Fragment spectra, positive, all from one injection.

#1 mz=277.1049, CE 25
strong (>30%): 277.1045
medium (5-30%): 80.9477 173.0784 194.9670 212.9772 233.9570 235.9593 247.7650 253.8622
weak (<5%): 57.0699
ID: Reads as inorganic or metal-containing ion. A better scan would help confirm this.

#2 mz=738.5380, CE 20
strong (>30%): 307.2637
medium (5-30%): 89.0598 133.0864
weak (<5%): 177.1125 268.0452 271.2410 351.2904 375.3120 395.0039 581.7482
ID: [M+NH4]+ of C38H72O12; a weak lead is CCCCCC=CCC=CCCCCCCCC(=O)OCCOCCOCCOCCOCCOCCOCCOCCOCCOCCO or something close to it.
Peak formulas, by exact mass: 351.2904 C22H39O3+ | 307.2637 C20H35O2+ | 177.1125 C8H17O4+ | 133.0864 C6H13O3+ | 89.0598 C4H9O2+
Possible structures for C38H72O12 [M+NH4]+ (probability): 0.66 CCCCCC=CCC=CCCCCCCCC(=O)OCCOCCOCCOCCOCCOCCOCCOCCOCCOCCO | 0.34 other

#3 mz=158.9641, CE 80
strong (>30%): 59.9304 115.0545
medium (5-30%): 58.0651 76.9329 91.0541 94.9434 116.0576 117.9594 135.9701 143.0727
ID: Reads as inorganic or metal-containing ion.

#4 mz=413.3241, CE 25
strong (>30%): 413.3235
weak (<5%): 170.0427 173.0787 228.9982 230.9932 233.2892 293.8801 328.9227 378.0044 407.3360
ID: Ion formula C22H46NaO5+; adduct and structure open. Another ion of the same compound would help confirm this.

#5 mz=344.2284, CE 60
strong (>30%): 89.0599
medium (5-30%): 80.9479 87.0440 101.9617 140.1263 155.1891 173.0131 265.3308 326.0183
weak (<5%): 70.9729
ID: Tentatively heptaethylene glycol, OCCOCCOCCOCCOCCOCCOCCO (C14H30O8, [M+NH4]+). A better scan would help confirm this.
Peak formulas, by exact mass: 89.0599 C4H9O2+ | 87.0440 C4H7O2+
Possible structures for C14H30O8 [M+NH4]+ (probability): 0.60 heptaethylene glycol, OCCOCCOCCOCCOCCOCCOCCO | 0.40 other

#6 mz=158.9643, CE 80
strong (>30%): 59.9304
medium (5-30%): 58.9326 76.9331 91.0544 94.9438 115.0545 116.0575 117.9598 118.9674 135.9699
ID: Reads as inorganic or metal-containing ion.

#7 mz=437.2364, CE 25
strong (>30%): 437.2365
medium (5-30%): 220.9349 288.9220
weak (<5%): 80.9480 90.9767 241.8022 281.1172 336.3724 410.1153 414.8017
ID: Ion formula C18H38NaO10+; adduct and structure open. Another ion of the same compound would help confirm this.

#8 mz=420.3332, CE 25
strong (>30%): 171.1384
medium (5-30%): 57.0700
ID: Tentatively Triethylene glycol bis(2-ethylhexanoate), CCCCC(CC)C(=O)OCCOCCOCCOC(=O)C(CC)CCCC (C22H42O6, [M+NH4]+).
Peak formulas, by exact mass: 171.1384 C10H19O2+ | 57.0700 C4H9+
Possible structures for C22H42O6 [M+NH4]+ (probability): 0.59 Triethylene glycol bis(2-ethylhexanoate), CCCCC(CC)C(=O)OCCOCCOCCOC(=O)C(CC)CCCC | 0.41 other

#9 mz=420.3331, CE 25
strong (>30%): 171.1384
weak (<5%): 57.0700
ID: Tentatively Triethylene glycol bis(2-ethylhexanoate), CCCCC(CC)C(=O)OCCOCCOCCOC(=O)C(CC)CCCC (C22H42O6, [M+NH4]+). A better scan would help confirm this.
Peak formulas, by exact mass: 171.1384 C10H19O2+
Possible structures for C22H42O6 [M+NH4]+ (probability): 0.52 Triethylene glycol bis(2-ethylhexanoate), CCCCC(CC)C(=O)OCCOCCOCCOC(=O)C(CC)CCCC | 0.04 2-[2-(2-octanoyloxyethoxy)ethoxy]ethyl octanoate, CCCCCCCC(=O)OCCOCCOCCOC(=O)CCCCCCC | 0.44 other

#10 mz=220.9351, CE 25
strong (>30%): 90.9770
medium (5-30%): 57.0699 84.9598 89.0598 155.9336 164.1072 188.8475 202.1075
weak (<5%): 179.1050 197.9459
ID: Reads as inorganic or metal-containing ion. A better scan would help confirm this.

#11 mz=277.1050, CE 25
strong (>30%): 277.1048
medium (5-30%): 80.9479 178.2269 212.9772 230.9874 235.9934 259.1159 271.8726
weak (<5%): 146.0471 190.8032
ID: Reads as inorganic or metal-containing ion. A better scan would help confirm this.

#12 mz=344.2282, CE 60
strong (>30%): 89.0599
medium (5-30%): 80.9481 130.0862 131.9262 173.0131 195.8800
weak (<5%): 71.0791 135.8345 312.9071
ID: Tentatively heptaethylene glycol, OCCOCCOCCOCCOCCOCCOCCO (C14H30O8, [M+NH4]+). A better scan would help confirm this.
Peak formulas, by exact mass: 89.0599 C4H9O2+
Possible structures for C14H30O8 [M+NH4]+ (probability): 0.60 heptaethylene glycol, OCCOCCOCCOCCOCCOCCOCCO | 0.40 other

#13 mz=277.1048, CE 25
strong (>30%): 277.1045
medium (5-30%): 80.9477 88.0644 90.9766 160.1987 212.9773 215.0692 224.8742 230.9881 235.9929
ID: Reads as inorganic or metal-containing ion. A better scan would help confirm this.

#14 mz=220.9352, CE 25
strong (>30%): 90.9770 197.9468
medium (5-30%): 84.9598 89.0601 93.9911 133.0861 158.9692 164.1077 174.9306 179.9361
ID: Reads as inorganic or metal-containing ion.

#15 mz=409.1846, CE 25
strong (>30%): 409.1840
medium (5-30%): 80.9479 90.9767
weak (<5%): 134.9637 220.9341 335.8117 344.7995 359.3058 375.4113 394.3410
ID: Best ion formula, uncertain: C16H34KO9+. Another ion of the same compound would help confirm this.

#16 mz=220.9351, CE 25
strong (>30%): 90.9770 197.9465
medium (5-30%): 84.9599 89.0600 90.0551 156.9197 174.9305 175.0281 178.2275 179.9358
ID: Reads as inorganic or metal-containing ion.

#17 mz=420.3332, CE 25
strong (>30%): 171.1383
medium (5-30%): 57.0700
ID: Tentatively Triethylene glycol bis(2-ethylhexanoate), CCCCC(CC)C(=O)OCCOCCOCCOC(=O)C(CC)CCCC (C22H42O6, [M+NH4]+).
Peak formulas, by exact mass: 171.1383 C10H19O2+ | 57.0700 C4H9+
Possible structures for C22H42O6 [M+NH4]+ (probability): 0.56 Triethylene glycol bis(2-ethylhexanoate), CCCCC(CC)C(=O)OCCOCCOCCOC(=O)C(CC)CCCC | 0.05 2-[2-(2-octanoyloxyethoxy)ethoxy]ethyl octanoate, CCCCCCCC(=O)OCCOCCOCCOC(=O)CCCCCCC | 0.39 other

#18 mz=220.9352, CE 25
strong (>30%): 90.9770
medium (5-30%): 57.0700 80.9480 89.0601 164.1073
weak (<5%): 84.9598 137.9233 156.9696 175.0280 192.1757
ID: Reads as inorganic or metal-containing ion. A better scan would help confirm this.

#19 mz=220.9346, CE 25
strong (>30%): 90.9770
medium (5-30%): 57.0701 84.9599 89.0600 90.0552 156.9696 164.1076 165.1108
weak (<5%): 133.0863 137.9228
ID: Reads as inorganic or metal-containing ion. A better scan would help confirm this.

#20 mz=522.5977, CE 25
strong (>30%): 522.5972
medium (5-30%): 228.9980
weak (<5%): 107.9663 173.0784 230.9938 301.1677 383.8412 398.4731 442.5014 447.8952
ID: Ion formula C36H76N+; adduct and structure open. A better scan would help confirm this.

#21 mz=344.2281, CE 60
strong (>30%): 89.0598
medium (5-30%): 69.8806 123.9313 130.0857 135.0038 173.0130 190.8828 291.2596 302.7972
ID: Tentatively heptaethylene glycol, OCCOCCOCCOCCOCCOCCOCCO (C14H30O8, [M+NH4]+). A better scan would help confirm this.
Peak formulas, by exact mass: 89.0598 C4H9O2+
Possible structures for C14H30O8 [M+NH4]+ (probability): 0.60 heptaethylene glycol, OCCOCCOCCOCCOCCOCCOCCO | 0.40 other

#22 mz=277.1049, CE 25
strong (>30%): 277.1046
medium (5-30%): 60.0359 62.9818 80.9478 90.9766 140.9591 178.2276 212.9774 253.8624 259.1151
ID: Reads as inorganic or metal-containing ion. A better scan would help confirm this.

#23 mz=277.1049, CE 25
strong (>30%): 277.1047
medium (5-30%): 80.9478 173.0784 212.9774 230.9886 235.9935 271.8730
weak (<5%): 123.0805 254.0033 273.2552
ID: Reads as inorganic or metal-containing ion. A better scan would help confirm this.

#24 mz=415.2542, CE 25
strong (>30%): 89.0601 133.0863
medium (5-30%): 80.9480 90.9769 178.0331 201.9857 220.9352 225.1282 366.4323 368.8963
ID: [M+H]+ of C18H38O10, probably Nonaethylene glycol, OCCOCCOCCOCCOCCOCCOCCOCCOCCO.
Peak formulas, by exact mass: 225.1282 C16H17O+ | 133.0863 C6H13O3+ | 89.0601 C4H9O2+
Possible structures for C18H38O10 [M+H]+ (probability): 0.83 Nonaethylene glycol, OCCOCCOCCOCCOCCOCCOCCOCCOCCO | 0.03 OCCOCCOCCOCC(COCCO)COCCOCCOCCO | 0.03 COCOCOCCCOCOCCCOCOCCCOCCOCCO | 0.11 other

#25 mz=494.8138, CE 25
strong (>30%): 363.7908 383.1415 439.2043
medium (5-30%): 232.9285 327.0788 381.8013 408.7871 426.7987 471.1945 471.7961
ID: Reads as inorganic or metal-containing ion. A better scan would help confirm this.

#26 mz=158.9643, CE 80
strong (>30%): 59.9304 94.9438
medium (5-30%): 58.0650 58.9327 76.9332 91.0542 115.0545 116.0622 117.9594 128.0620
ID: Reads as inorganic or metal-containing ion.

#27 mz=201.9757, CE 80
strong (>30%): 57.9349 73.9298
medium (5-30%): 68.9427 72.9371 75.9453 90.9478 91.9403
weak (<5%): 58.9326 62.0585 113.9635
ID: Reads as inorganic or metal-containing ion.

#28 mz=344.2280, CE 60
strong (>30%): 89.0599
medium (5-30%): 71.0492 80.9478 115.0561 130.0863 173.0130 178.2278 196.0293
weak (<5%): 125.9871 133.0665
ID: Tentatively heptaethylene glycol, OCCOCCOCCOCCOCCOCCOCCO (C14H30O8, [M+NH4]+). A better scan would help confirm this.
Peak formulas, by exact mass: 89.0599 C4H9O2+ | 71.0492 C4H7O+
Possible structures for C14H30O8 [M+NH4]+ (probability): 0.60 heptaethylene glycol, OCCOCCOCCOCCOCCOCCOCCO | 0.40 other

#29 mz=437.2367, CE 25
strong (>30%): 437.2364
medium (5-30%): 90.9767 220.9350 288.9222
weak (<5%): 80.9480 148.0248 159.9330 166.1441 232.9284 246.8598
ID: Ion formula C18H38NaO10+; adduct and structure open. Another ion of the same compound would help confirm this.

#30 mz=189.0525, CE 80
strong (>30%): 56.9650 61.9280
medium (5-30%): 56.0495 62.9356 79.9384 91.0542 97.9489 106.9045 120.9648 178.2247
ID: Reads as inorganic or metal-containing ion.

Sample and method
Species named by the depositors: Homo sapiens
Data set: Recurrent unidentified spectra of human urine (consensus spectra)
